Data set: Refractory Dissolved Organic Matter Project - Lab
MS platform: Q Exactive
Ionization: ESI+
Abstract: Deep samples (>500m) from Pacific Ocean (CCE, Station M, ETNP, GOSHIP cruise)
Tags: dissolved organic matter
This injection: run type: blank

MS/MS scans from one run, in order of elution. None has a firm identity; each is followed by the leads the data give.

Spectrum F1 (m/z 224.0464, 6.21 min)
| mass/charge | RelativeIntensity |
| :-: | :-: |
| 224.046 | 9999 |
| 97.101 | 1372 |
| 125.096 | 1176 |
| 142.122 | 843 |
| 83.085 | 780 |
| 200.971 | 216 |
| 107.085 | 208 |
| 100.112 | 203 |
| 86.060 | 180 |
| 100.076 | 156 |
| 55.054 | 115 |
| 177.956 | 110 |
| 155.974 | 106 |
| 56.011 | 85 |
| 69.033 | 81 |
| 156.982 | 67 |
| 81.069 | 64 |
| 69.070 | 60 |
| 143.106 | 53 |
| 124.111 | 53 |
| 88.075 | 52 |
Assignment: Fragments with one fitting formula: 107.085 C8H11+, 86.060 C4H8NO+, 69.033 C4H5O+, 55.054 C4H7+.

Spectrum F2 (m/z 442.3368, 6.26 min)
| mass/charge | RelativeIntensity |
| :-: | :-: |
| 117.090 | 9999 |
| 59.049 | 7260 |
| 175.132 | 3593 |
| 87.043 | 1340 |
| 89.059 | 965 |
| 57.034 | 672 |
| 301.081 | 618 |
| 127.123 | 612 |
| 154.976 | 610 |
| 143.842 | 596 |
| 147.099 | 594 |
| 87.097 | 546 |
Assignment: [M+NH4]+ of C21H44O8, probably PPG (7), CC(O)COC(C)COC(C)COC(C)COC(C)COC(C)COC(C)CO. Confidence 0.83.
Fragment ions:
  57.034 C3H5O+
  59.049 C3H7O+
  87.043 C4H7O2+
  89.059 C4H9O2+ (*COC(C)CO)
  117.090 C6H13O2+
  175.132 C9H19O3+
Possible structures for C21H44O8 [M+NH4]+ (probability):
  PPG (7), CC(O)COC(C)COC(C)COC(C)COC(C)COC(C)COC(C)CO: 0.83
  CC(O)COCC(C)OCC(C)OCC(C)OCC(C)OCC(C)OCC(C)O: 0.03
  something else: 0.14

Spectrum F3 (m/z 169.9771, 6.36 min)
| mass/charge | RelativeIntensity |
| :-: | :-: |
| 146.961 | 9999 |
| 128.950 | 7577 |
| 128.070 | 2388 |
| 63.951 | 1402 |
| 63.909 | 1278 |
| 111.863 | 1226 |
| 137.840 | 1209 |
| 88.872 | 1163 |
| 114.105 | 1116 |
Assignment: Likely inorganic or metal-containing ion. A better scan would help confirm this. Confidence 0.78.

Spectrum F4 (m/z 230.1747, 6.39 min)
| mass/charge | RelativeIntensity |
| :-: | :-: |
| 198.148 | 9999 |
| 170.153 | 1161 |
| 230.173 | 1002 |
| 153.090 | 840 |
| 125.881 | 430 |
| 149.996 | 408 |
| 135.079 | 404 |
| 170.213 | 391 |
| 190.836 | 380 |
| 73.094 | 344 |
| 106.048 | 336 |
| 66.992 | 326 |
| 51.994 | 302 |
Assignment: C12H24NO3+; most likely C12H23NO3 as [M+H]+. No structure assigned. Confidence 0.75.
Fragment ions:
  135.079 C9H11O+
  153.090 C9H13O2+
  170.153 C10H20NO+
  198.148 C11H20NO2+
  230.173 C12H24NO3+ precursor

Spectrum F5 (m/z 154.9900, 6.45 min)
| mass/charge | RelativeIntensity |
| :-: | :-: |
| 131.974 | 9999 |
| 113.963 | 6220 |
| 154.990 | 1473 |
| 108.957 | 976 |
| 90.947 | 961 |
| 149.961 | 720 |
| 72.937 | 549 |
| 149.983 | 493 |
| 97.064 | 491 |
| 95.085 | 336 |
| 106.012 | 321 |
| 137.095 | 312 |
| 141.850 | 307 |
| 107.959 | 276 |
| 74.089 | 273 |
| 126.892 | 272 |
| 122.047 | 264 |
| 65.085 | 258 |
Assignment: Likely inorganic or metal-containing ion. Confidence 0.80.

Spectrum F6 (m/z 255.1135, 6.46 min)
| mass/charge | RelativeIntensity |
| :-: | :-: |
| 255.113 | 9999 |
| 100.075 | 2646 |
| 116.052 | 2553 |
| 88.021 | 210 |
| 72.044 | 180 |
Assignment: [M+Na]+ of C10H20N2O2S; best candidate, uncertain: diethylcarbamothioyl N,N-diethylcarbamate, CCN(CC)C(=O)OC(=S)N(CC)CC. Confidence 0.57.
Fragment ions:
  72.044 C3H6NO+
  88.021 C3H6NS+
  100.075 C5H10NO+
  116.052 C5H10NS+
  255.113 C10H20N2NaO2S+ precursor

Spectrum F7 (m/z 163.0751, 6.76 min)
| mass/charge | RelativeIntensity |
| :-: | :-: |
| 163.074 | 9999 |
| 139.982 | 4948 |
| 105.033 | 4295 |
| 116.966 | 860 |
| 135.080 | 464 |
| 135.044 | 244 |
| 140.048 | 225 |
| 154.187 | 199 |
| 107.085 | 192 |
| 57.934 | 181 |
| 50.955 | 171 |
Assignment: The ion is C10H11O2+.

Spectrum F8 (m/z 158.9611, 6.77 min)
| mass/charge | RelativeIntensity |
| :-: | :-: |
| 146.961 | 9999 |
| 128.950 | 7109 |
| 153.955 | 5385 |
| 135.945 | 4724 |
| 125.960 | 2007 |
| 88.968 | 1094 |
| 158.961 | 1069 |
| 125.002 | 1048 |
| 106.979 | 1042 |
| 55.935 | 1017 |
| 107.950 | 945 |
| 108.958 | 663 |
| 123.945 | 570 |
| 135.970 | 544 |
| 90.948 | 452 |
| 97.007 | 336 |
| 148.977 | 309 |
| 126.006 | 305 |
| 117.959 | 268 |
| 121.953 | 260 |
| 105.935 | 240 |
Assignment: Likely inorganic or metal-containing ion. Confidence 0.80.

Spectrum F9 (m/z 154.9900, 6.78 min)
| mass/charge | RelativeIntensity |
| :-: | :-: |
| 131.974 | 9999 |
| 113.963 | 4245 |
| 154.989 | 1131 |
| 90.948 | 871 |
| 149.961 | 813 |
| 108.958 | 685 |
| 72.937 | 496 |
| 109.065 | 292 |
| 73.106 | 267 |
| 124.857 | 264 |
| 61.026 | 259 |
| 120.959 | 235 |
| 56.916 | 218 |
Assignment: Likely inorganic or metal-containing ion. Confidence 0.80.

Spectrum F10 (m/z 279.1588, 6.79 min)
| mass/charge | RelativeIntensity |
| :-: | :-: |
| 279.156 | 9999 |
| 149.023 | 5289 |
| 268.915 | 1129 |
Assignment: C16H23O4+; most likely C16H22O4 as [M+H]+. No structure assigned. Likely class: Benzene and substituted derivatives. A better scan would help confirm this. Confidence 0.71.
Fragment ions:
  149.023 C8H5O3+
  279.156 C16H23O4+ precursor
Possible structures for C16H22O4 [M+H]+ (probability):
  Octyl hydrogen phthalate, CCCCCCCCOC(=O)c1ccccc1C(=O)O: 0.09
  Diisobutyl phthalate, CC(C)COC(=O)c1ccccc1C(=O)OCC(C)C: 0.05
  Dibutyl phthalate, CCCCOC(=O)c1ccccc1C(=O)OCCCC: 0.04
  something else: 0.82

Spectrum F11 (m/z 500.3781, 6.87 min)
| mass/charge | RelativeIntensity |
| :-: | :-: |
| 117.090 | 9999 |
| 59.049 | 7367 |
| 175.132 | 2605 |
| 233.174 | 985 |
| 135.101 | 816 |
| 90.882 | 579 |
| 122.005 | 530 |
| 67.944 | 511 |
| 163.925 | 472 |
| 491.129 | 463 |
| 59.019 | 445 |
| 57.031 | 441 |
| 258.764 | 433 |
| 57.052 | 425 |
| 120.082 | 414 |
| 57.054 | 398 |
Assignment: [M+NH4]+ of C24H50O9; best candidate, uncertain: PPG (8), CC(O)COC(C)COC(C)COC(C)COC(C)COC(C)COC(C)COC(C)CO. Confidence 0.70.
Fragment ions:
  59.049 C3H7O+
  117.090 C6H13O2+
  135.101 C6H15O3+
  175.132 C9H19O3+
  233.174 C12H25O4+
Possible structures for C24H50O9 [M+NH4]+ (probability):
  PPG (8), CC(O)COC(C)COC(C)COC(C)COC(C)COC(C)COC(C)COC(C)CO: 0.70
  CC(O)COC(C)COC(C)COC(C)COCC(C)OCC(C)OCC(C)OCC(C)O: 0.06
  something else: 0.24

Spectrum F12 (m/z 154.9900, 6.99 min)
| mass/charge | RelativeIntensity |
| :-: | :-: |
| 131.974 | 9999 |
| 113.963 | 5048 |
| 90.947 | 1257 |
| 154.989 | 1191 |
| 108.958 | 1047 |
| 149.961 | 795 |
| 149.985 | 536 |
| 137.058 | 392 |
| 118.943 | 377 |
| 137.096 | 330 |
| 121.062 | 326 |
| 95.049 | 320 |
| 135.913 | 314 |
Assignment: Likely inorganic or metal-containing ion. Confidence 0.80.

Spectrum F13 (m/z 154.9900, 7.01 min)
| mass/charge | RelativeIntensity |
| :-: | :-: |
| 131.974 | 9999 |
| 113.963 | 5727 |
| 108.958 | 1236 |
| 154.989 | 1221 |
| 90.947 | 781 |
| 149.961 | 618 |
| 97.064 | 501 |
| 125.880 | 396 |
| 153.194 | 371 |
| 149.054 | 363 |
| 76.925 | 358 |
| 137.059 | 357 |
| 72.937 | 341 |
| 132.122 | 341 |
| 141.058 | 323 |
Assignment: Likely inorganic or metal-containing ion. Confidence 0.80.

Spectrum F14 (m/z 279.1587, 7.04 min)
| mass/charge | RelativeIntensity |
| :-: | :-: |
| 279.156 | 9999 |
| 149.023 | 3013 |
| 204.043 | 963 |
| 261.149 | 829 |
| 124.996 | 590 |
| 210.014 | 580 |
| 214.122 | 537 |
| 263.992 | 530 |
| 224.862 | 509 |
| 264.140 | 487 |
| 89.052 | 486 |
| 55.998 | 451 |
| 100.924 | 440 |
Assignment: C16H23O4+; most likely C16H22O4 as [M+H]+. No structure assigned.

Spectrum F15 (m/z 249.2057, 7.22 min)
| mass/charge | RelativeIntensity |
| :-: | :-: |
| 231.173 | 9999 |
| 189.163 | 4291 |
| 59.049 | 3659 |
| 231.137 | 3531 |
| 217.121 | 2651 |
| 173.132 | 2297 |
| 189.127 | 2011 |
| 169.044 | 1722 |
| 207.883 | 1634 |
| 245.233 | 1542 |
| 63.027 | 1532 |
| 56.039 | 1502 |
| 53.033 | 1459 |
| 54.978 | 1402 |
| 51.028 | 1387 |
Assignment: Best ion formula, uncertain: C13H29O4+. The call may need more than this one scan.

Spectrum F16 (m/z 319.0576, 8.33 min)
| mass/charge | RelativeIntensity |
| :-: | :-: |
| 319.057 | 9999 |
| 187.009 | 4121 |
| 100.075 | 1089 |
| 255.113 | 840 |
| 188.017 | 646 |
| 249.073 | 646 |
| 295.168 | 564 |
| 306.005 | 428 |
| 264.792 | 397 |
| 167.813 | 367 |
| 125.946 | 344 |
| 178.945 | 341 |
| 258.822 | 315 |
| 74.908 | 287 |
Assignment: C10H20N2NaO2S3+; most likely C10H20N2O2S3 as [M+Na]+. No structure assigned. Confidence 0.75.
Fragment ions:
  100.075 C5H10NO+
  125.946 C4NS2+
  188.017 C5H11NNaOS2+
  255.113 C10H20N2NaO2S+
  319.057 C10H20N2NaO2S3+ precursor
Possible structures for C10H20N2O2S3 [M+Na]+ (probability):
  CCN(CC)C(=O)SSSC(=O)N(CC)CC (in silico): 0.20
  something else: 0.80

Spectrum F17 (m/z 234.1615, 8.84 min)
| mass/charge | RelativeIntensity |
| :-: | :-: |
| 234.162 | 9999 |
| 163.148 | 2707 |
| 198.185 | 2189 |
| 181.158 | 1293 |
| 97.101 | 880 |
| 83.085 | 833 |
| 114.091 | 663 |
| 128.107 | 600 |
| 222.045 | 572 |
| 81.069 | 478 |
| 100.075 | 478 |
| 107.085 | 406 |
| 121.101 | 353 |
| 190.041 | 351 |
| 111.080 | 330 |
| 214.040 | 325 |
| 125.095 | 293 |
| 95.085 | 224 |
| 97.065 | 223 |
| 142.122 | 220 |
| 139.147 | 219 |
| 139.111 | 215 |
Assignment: Best ion formula, uncertain: C12H25ClNO+. Confidence 0.79.
Fragment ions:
  81.069 C6H9+
  83.085 C6H11+
  95.085 C7H11+
  97.065 C6H9O+
  97.101 C7H13+
  100.075 C5H10NO+
  107.085 C8H11+
  111.080 C7H11O+
  114.091 C6H12NO+
  121.101 C9H13+
  125.095 C8H13O+
  128.107 C7H14NO+
  139.147 C10H19+
  142.122 C8H16NO+
  198.185 C12H24NO+
  234.162 C12H25ClNO+ precursor

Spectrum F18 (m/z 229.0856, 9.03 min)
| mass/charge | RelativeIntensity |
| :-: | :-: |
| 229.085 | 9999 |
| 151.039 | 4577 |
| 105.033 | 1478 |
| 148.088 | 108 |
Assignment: [M+H]+ of C14H12O3; a weak lead is oxybenzone, COc1ccc(C(=O)c2ccccc2)c(O)c1 or something close to it. Confidence 0.52.
Fragment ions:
  105.033 C7H5O+
  151.039 C8H7O3+
  229.085 C14H13O3+ precursor
Possible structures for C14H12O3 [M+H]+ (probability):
  oxybenzone, COc1ccc(C(=O)c2ccccc2)c(O)c1: 0.48
  (4-hydroxy-3-methoxyphenyl)-phenylmethanone, COc1cc(C(=O)c2ccccc2)ccc1O: 0.05
  (2-hydroxy-5-methoxyphenyl)-phenylmethanone, COc1ccc(O)c(C(=O)c2ccccc2)c1: 0.04
  something else: 0.43

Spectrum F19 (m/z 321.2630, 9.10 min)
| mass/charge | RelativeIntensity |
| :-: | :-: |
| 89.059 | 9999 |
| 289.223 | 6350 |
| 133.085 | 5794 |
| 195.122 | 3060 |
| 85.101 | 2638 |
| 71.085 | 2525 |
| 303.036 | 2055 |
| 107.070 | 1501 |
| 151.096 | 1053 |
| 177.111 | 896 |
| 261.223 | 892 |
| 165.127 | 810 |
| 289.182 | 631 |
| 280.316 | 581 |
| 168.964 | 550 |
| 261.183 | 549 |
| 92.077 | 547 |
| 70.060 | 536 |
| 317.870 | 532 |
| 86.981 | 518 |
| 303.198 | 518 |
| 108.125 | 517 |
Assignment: C17H37O5+; most likely C17H36O5 as [M+H]+. No structure assigned. Confidence 0.82.
Fragment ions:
  71.085 C5H11+
  85.101 C6H13+
  107.070 C4H11O3+
  151.096 C6H15O4+
  165.127 C11H17O+
  195.122 C8H19O5+
Possible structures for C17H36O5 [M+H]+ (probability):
  2-[2-[2-(2-nonoxyethoxy)ethoxy]ethoxy]ethanol, CCCCCCCCCOCCOCCOCCOCCO: 0.19
  2-[2-[2-[2-(2-methyloctoxy)ethoxy]ethoxy]ethoxy]ethanol, CCCCCCC(C)COCCOCCOCCOCCO: 0.05
  2-[2-[2-[2-(3-methyloctoxy)ethoxy]ethoxy]ethoxy]ethanol, CCCCCC(C)CCOCCOCCOCCOCCO: 0.05
  something else: 0.71

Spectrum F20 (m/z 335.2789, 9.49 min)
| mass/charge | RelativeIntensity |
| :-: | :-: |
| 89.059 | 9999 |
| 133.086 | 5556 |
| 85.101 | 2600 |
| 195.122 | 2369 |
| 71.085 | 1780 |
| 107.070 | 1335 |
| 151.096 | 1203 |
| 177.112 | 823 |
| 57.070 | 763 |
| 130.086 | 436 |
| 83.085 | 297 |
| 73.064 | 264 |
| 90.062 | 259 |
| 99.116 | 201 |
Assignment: [M+H]+ of C18H38O5; a weak lead is 2-[2-[2-(2-decoxyethoxy)ethoxy]ethoxy]ethanol, CCCCCCCCCCOCCOCCOCCOCCO or something close to it. Confidence 0.69.
Fragment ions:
  57.070 C4H9+
  71.085 C5H11+
  85.101 C6H13+
  107.070 C4H11O3+
  151.096 C6H15O4+
  195.122 C8H19O5+
Possible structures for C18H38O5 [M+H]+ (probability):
  2-[2-[2-(2-decoxyethoxy)ethoxy]ethoxy]ethanol, CCCCCCCCCCOCCOCCOCCOCCO: 0.69
  something else: 0.31

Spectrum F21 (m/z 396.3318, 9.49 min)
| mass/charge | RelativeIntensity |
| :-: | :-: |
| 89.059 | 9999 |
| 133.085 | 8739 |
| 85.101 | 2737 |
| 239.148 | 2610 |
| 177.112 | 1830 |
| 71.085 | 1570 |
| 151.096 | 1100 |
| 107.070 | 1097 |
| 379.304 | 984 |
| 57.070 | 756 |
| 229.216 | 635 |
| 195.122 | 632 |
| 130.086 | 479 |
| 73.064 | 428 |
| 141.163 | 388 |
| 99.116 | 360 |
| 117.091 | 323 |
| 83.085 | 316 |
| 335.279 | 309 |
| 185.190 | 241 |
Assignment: [M+NH4]+ of C20H42O6; a weak lead is 2-[2-[2-[2-(2-decoxyethoxy)ethoxy]ethoxy]ethoxy]ethanol, CCCCCCCCCCOCCOCCOCCOCCOCCO or something close to it. Likely class: Organooxygen compounds. Confidence 0.52.
Fragment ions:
  57.070 C4H9+
  71.085 C5H11+
  73.064 C4H9O+
  85.101 C6H13+
  89.059 C4H9O2+
  107.070 C4H11O3+
  133.085 C6H13O3+
  151.096 C6H15O4+
  177.112 C8H17O4+
  195.122 C8H19O5+
  239.148 C10H23O6+
  379.304 C20H43O6+
Possible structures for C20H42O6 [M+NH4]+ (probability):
  2-[2-[2-[2-(2-decoxyethoxy)ethoxy]ethoxy]ethoxy]ethanol, CCCCCCCCCCOCCOCCOCCOCCOCCO: 0.52
  CCCCC(C)CCCCOCCOCCOCCOCCOCCO: 0.06
  CCCCCCC(C)CCOCCOCCOCCOCCOCCO: 0.05
  CC(C)CCCCCCCOCCOCCOCCOCCOCCO: 0.04
  CCCCCC(C)CCCOCCOCCOCCOCCOCCO: 0.04
  something else: 0.29

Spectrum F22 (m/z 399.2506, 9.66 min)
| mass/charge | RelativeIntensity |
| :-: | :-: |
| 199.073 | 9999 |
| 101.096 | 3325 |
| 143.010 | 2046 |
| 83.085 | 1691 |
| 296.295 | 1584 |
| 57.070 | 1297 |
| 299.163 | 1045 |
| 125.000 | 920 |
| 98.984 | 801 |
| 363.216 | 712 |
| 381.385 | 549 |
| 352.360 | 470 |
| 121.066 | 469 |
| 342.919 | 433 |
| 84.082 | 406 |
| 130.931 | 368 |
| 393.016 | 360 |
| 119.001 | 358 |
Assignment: [M+H]+ of C18H39O7P, probably Tri(butoxyethyl)phosphate, CCCCOCCOP(=O)(OCCOCCCC)OCCOCCCC. Likely class: Organic phosphoric acids and derivatives. Confidence 0.87.
Fragment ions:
  57.070 C4H9+ (*CCCC)
  83.085 C6H11+
  98.984 H4O4P+
  101.096 C6H13O+ (*CCOCCCC)
  125.000 C2H6O4P+
  143.010 C2H8O5P+
  199.073 C6H16O5P+
Possible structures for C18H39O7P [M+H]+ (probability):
  Tri(butoxyethyl)phosphate, CCCCOCCOP(=O)(OCCOCCCC)OCCOCCCC: 0.87
  something else: 0.13
